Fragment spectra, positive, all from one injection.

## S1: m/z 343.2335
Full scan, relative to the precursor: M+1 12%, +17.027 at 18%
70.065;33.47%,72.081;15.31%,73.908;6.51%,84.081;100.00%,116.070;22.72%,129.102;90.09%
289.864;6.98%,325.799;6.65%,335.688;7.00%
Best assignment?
[M+H]+ of C16H30N4O4; a weak lead is Lys-Val-Pro, CC(C)C(NC(=O)C(N)CCCCN)C(=O)N1CCCC1C(=O)O or something close to it. Likely class: Carboxylic acids and derivatives. Confidence 0.50. Eluted at 10.2 min. CE 50.
Peak formulas, by exact mass: m/z 129.102 C6H13N2O+ | m/z 116.070 C5H10NO2+ | m/z 84.081 C5H10N+ | m/z 72.081 C4H10N+ | m/z 70.065 C4H8N+
Possible structures for C16H30N4O4 [M+H]+ (probability): Lys-Val-Pro, CC(C)C(NC(=O)C(N)CCCCN)C(=O)N1CCCC1C(=O)O 38% | Val-Lys-Pro, CC(C)C(N)C(=O)NC(CCCCN)C(=O)N1CCCC1C(=O)O 3% | none of these 59%

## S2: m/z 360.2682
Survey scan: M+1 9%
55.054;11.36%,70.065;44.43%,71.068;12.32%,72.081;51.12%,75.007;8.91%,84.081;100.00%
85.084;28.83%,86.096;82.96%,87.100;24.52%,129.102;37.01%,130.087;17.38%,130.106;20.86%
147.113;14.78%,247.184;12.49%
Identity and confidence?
Ion C17H35N4O4+, likely [M+H]+ of C17H34N4O4; structure open. The selected precursor is its M+1 isotope peak. Confidence 0.93. Eluted at 10.1 min. CE 50.

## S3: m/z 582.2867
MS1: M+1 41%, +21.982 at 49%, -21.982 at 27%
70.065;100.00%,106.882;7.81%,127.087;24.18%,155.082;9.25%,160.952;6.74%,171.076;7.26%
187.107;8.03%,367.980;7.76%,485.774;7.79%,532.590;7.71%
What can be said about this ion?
Best ion formula, uncertain: C25H40N7O9+. Confidence 0.57. Eluted at 10.2 min. CE 50.
Peak formulas, by exact mass: m/z 187.107 C8H15N2O3+ | m/z 171.076 C7H11N2O3+ | m/z 155.082 C7H11N2O2+ | m/z 127.087 C6H11N2O+ | m/z 70.065 C4H8N+

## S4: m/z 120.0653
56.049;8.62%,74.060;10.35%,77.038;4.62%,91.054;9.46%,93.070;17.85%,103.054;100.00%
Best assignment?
The ion is C4H10NO3+. The spectrum may be mixed. Eluted at 10.1 min. CE 50.

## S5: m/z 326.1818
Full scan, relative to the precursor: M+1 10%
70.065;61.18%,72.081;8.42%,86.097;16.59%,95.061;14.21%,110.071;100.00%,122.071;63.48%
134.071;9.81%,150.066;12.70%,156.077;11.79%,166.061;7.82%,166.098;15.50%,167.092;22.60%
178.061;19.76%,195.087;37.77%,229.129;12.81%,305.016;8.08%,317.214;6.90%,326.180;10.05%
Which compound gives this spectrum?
[M+H]+ of C14H23N5O4; a weak lead is CCC(C)C(NC(=O)C(Cc1cnc[nH]1)NC(=O)CN)C(=O)O or something close to it. Likely class: Polypeptides. Confidence 0.51. Eluted at 10.1 min. CE 50.
Peak formulas, by exact mass: m/z 326.180 C14H24N5O4+ precursor | m/z 229.129 C9H17N4O3+ (C5H7NO lost) | m/z 195.087 C8H11N4O2+ | m/z 178.061 C8H8N3O2+ | m/z 167.092 C7H11N4O+ | m/z 166.098 C8H12N3O+ | m/z 166.061 C7H8N3O2+ | m/z 156.077 C6H10N3O2+ | m/z 150.066 C7H8N3O+ | m/z 134.071 C7H8N3+ | m/z 122.071 C6H8N3+ | m/z 110.071 C5H8N3+ | m/z 95.061 C5H7N2+ | m/z 86.097 C5H12N+ | m/z 72.081 C4H10N+ | m/z 70.065 C4H8N+
Possible structures for C14H23N5O4 [M+H]+ (probability): CC(C)CC(NC(=O)C(Cc1cnc[nH]1)NC(=O)CN)C(=O)O 11% | CCC(C)C(NC(=O)C(Cc1cnc[nH]1)NC(=O)CN)C(=O)O 7% | none of these 82%

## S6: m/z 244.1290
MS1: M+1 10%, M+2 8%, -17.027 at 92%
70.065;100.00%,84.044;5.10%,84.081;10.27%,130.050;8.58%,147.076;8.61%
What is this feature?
[M+H]+ of C10H17N3O4; probably Pro-Gln, NC(=O)CCC(NC(=O)C1CCCN1)C(=O)O or a near isomer. Likely class: Carboxylic acids and derivatives. Confidence 0.81. Eluted at 10.1 min. CE 50.
Peak formulas, by exact mass: m/z 147.076 C5H11N2O3+ (C5H7NO lost) | m/z 130.050 C5H8NO3+ | m/z 84.081 C5H10N+ | m/z 84.044 C4H6NO+ | m/z 70.065 C4H8N+
Possible structures for C10H17N3O4 [M+H]+ (probability): Pro-Gln, NC(=O)CCC(NC(=O)C1CCCN1)C(=O)O 81% | none of these 19%

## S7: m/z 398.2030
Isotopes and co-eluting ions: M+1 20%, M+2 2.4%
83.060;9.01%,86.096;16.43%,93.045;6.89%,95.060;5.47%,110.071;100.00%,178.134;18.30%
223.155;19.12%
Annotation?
[M+H]+ of C17H27N5O6; a weak lead is CCC(C)C(NC(=O)C(N)Cc1cnc[nH]1)C(=O)NC(CCC(=O)O)C(=O)O or something close to it. Likely class: Polypeptides. Confidence 0.52. Eluted at 10.1 min. CE 50.
Peak formulas, by exact mass: m/z 223.155 C11H19N4O+ | m/z 178.134 C10H16N3+ | m/z 110.071 C5H8N3+ | m/z 95.060 C5H7N2+ | m/z 93.045 C5H5N2+ | m/z 86.096 C5H12N+ | m/z 83.060 C4H7N2+
Possible structures for C17H27N5O6 [M+H]+ (probability): CCC(C)C(NC(=O)C(N)Cc1cnc[nH]1)C(=O)NC(CCC(=O)O)C(=O)O 40% | CC(C)CC(NC(=O)C(N)Cc1cnc[nH]1)C(=O)NC(CCC(=O)O)C(=O)O 8% | none of these 52%

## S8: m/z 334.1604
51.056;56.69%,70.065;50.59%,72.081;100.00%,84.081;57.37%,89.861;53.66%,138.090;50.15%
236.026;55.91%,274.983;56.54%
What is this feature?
The ion is C13H24N3O7+. A better scan would help confirm this. Eluted at 10.2 min. CE 50.

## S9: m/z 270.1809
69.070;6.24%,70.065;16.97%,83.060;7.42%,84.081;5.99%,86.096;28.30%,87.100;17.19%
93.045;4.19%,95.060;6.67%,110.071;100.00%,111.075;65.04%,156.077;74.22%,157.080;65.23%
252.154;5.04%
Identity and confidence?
The ion is C13H24N3O3+. Likely class: Carboxylic acids and derivatives. A better scan would help confirm this. Confidence 0.92. The spectrum may be mixed. Eluted at 10.2 min. CE 50.
Peak formulas, by exact mass: m/z 156.077 C6H10N3O2+ | m/z 110.071 C5H8N3+ | m/z 95.060 C5H7N2+ | m/z 93.045 C5H5N2+ | m/z 86.096 C5H12N+ | m/z 84.081 C5H10N+ | m/z 83.060 C4H7N2+ | m/z 70.065 C4H8N+ | m/z 69.070 C5H9+

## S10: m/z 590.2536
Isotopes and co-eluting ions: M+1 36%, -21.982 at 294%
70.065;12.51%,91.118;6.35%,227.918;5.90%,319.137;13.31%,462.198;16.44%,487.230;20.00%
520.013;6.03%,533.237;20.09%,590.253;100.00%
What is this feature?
Ion C24H37N7NaO9+, likely [M+Na]+ of C24H37N7O9; structure open. Likely class: Polypeptides. Confidence 0.90. Eluted at 10.1 min. CE 50.
Peak formulas, by exact mass: m/z 590.253 C24H37N7NaO9+ precursor | m/z 487.230 C23H31N6O6+ | m/z 462.198 C21H28N5O7+ | m/z 70.065 C4H8N+

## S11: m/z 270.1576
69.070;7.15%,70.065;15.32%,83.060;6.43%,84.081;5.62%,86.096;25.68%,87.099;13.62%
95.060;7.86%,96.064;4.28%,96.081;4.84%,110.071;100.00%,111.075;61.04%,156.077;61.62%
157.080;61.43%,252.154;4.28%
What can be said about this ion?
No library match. No formula scored well. Fragments with one fitting formula: 156.077 C6H10N3O2+, 110.071 C5H8N3+, 95.060 C5H7N2+, 86.096 C5H12N+, 84.081 C5H10N+, 83.060 C4H7N2+, 70.065 C4H8N+, 69.070 C5H9+. The spectrum may be mixed. Eluted at 10.1 min. CE 50.

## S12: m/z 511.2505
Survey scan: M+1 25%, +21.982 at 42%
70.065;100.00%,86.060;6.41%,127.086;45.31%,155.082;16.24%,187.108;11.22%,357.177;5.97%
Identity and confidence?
[M+H]+ of C22H34N6O8; a weak lead is CC(NC(=O)C1CCCN1C(=O)CNC(=O)C1CC(O)CN1C(=O)C1CCCN1C(=O)CN)C(=O)O or something close to it. Likely class: Polypeptides. Confidence 0.54. Eluted at 10.1 min. CE 50.
Peak formulas, by exact mass: m/z 357.177 C15H25N4O6+ | m/z 187.108 C8H15N2O3+ | m/z 155.082 C7H11N2O2+ | m/z 127.086 C6H11N2O+ | m/z 86.060 C4H8NO+ | m/z 70.065 C4H8N+
Possible structures for C22H34N6O8 [M+H]+ (probability): CC(NC(=O)C1CCCN1C(=O)CNC(=O)C1CC(O)CN1C(=O)C1CCCN1C(=O)CN)C(=O)O 54% | none of these 46%

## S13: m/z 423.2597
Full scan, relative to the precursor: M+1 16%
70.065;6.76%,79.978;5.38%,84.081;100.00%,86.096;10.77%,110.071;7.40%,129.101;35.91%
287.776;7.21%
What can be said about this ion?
[M+H]+ of C21H34N4O5; a weak lead is Lys-Leu-Tyr, CC(C)CC(NC(=O)C(N)CCCCN)C(=O)NC(Cc1ccc(O)cc1)C(=O)O or something close to it. Confidence 0.52. Eluted at 10.2 min. CE 50.
Peak formulas, by exact mass: m/z 129.101 C6H13N2O+ | m/z 110.071 C5H8N3+ | m/z 86.096 C5H12N+ | m/z 84.081 C5H10N+ | m/z 70.065 C4H8N+

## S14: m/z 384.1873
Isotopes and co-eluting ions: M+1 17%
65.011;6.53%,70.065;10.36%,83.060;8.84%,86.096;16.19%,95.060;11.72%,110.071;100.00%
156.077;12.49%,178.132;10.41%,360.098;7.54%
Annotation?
[M+H]+ of C16H25N5O6; a weak lead is CC(C)CC(NC(=O)C(N)Cc1cnc[nH]1)C(=O)NC(CC(=O)O)C(=O)O or something close to it. Likely class: Polypeptides. Confidence 0.52. Eluted at 10.2 min. CE 50.
Peak formulas, by exact mass: m/z 156.077 C6H10N3O2+ | m/z 110.071 C5H8N3+ | m/z 95.060 C5H7N2+ | m/z 86.096 C5H12N+ | m/z 83.060 C4H7N2+ | m/z 70.065 C4H8N+
Possible structures for C16H25N5O6 [M+H]+ (probability): CC(C)CC(NC(=O)C(N)Cc1cnc[nH]1)C(=O)NC(CC(=O)O)C(=O)O 11% | CCC(C)C(NC(=O)C(N)Cc1cnc[nH]1)C(=O)NC(CC(=O)O)C(=O)O 6% | none of these 83%

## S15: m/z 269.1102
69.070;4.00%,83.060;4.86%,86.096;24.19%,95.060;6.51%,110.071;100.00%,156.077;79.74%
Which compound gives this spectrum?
The ion is C10H18N2NaO5+. Another ion of the same compound would help confirm this. Eluted at 10.1 min. CE 50.

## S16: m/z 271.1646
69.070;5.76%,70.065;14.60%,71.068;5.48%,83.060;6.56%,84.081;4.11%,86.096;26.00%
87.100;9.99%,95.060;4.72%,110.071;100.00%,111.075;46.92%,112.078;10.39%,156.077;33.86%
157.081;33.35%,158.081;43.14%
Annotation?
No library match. No formula scored well. Fragments with one fitting formula: 158.081 C7H12NO3+, 110.071 C5H8N3+, 86.096 C5H12N+, 83.060 C4H7N2+, 70.065 C4H8N+, 69.070 C5H9+. The spectrum may be mixed. Eluted at 10.2 min. CE 50.

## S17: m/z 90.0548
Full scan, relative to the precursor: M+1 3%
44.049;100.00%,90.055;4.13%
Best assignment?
Ion C3H8NO2+, likely [M+H]+ of C3H7NO2; structure open. Confidence 0.76. Eluted at 10.1 min. CE 50.
Peak formulas, by exact mass: m/z 90.055 C3H8NO2+ precursor | m/z 44.049 C2H6N+ (CH2O2 lost)
Possible structures for C3H7NO2 [M+H]+ (probability): Alanine, CC(N)C(=O)O 34% | none of these 66%

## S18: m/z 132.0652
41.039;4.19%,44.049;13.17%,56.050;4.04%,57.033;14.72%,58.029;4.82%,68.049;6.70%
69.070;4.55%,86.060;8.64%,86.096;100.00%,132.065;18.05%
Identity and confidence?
The ion is C5H10NO3+. Much of the strong signal is not assigned to this ion. The spectrum may be mixed. Eluted at 10.1 min. CE 50.

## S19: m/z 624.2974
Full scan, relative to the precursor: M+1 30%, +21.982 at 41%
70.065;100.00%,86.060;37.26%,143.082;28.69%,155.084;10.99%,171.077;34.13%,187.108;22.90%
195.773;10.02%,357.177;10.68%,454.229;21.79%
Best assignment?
Ion C27H42N7O10+, likely [M+H]+ of C27H41N7O10; structure open. Confidence 0.78. Eluted at 10.2 min. CE 50.
Peak formulas, by exact mass: m/z 454.229 C20H32N5O7+ | m/z 357.177 C15H25N4O6+ | m/z 187.108 C8H15N2O3+ | m/z 171.077 C7H11N2O3+ | m/z 143.082 C6H11N2O2+ | m/z 86.060 C4H8NO+ | m/z 70.065 C4H8N+

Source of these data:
Sample origin: Escherichia coli
Instrument: Thermo Orbitrap Exploris 240
Time: 4 h
Dose: 4x MIC
Material: culture supernatant
Strain: clinical isolate
Project: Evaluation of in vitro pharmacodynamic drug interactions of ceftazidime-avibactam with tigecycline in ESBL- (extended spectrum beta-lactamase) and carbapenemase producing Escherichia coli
